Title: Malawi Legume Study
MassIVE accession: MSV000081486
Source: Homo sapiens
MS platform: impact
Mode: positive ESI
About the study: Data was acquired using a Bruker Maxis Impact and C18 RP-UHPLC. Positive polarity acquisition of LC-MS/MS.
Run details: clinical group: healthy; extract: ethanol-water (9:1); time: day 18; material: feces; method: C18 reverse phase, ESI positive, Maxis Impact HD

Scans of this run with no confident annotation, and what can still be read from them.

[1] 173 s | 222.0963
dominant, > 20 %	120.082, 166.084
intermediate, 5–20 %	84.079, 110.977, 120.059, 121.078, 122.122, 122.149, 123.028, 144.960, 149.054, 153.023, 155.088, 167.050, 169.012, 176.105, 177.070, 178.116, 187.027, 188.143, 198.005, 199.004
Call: Small ions: 120.082 C8H10N+. Formula candidates: C8H16NO6+ (score 0.25, explains 35%).

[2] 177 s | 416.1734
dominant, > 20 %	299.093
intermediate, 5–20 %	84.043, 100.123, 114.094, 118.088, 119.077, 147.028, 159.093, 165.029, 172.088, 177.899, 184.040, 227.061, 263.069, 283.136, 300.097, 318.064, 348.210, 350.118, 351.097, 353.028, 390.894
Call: Assigned ions: 318.064 C13H9FN5O4+, 159.093 C7H12FN2O+, 84.043 C4H6NO+. Ion formula probably C20H23FN5O4+.

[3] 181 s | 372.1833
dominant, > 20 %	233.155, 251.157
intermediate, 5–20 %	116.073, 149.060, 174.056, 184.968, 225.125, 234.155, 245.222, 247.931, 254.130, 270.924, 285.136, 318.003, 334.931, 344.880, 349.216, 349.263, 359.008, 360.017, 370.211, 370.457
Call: Likely formula C18H29NO5S ([M+H]+, ion C18H30NO5S+). This scan alone may not settle the call.

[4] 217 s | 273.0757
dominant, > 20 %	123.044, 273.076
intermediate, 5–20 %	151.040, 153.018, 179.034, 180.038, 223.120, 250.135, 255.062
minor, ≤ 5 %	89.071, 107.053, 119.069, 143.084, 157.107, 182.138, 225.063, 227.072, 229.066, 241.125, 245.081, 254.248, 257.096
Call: Losses from the precursor: CO to 245.081. Likely formula C15H12O5 ([M+H]+, ion C15H13O5+).
Chance of each structure for C15H12O5 [M+H]+: 6-Hydroxydihydrodaidzein, O=C1c2cc(O)c(O)cc2OCC1c1ccc(O)cc1, p=19% | other, p=81%

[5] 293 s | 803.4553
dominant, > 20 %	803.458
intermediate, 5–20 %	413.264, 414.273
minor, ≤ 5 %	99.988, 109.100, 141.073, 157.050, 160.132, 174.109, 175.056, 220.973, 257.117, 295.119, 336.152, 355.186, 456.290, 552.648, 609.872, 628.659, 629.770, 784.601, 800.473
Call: Assigned ions: 413.264 C24H38NaO4+, 355.186 C20H28NaO4+, 295.119 C15H19O6+, 257.117 C16H17O3+, 157.050 C7H9O4+, 109.100 C8H13+. Ion formula probably C42H68NaO13+.
Chance of each structure for C42H68O13 [M+Na]+: Saikosaponin A, CC1OC(OC2CCC3(C)C(CCC4(C)C3C=CC35OCC6(CCC(C)(C)CC63)C(O)CC45C)C2(C)CO)C(O)C(OC2OC(CO)C(O)C(O)C2O)C1O, p=28% | CC1(C)CCC2(C(=O)OC3OC(CO)C(O)C(O)C3O)CCC3(C)C(=CCC4C5(C)CCC(OC6OC(CO)C(O)C(O)C6O)C(C)(C)C5CCC43C)C2C1, p=14% | C=C(C)C1CCC2(C(=O)OC3OC(CO)C(O)C(O)C3O)CCC3(C)C(CCC4C5(C)CCC(OC6OC(CO)C(O)C(O)C6O)C(C)(C)C5CCC43C)C12, p=3% | other, p=55%

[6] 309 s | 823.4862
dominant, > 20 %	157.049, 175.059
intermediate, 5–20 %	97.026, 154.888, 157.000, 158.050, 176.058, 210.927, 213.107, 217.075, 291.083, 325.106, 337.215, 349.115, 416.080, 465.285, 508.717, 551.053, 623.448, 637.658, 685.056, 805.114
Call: Ion formula probably C44H71O14+.

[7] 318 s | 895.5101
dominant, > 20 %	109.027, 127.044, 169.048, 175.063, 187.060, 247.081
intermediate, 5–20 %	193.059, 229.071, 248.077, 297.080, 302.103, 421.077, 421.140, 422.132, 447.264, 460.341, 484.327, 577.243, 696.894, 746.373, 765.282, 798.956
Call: Assigned ions: 421.140 C28H21O4+, 247.081 C10H15O7+, 229.071 C10H13O6+, 187.060 C8H11O5+, 169.048 C8H9O4+, 109.027 C6H5O2+. Ion formula probably C47H75O16+.

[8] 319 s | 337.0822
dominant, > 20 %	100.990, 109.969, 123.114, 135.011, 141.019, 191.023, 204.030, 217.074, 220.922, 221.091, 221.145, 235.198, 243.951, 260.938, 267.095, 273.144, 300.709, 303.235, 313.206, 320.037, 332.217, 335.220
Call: Losses from the precursor: C6H10O4 to 191.023.

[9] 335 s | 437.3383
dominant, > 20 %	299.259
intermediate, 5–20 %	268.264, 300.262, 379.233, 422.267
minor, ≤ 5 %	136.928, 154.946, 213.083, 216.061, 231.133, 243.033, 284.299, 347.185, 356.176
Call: Ion formula probably C25H45N2O4+. This ion alone may not settle the call.

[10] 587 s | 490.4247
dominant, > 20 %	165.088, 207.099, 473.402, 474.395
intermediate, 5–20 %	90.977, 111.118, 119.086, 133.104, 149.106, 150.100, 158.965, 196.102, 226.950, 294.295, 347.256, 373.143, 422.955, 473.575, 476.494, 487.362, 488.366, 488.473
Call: Fragment formulas: 474.395 C30H52NO3+, 473.402 C31H53O3+, 347.256 C22H35O3+, 119.086 C9H11+, 111.118 C8H15+. Ion formula probably C31H56NO3+. Some main peaks are unassigned, so the spectrum may be mixed.
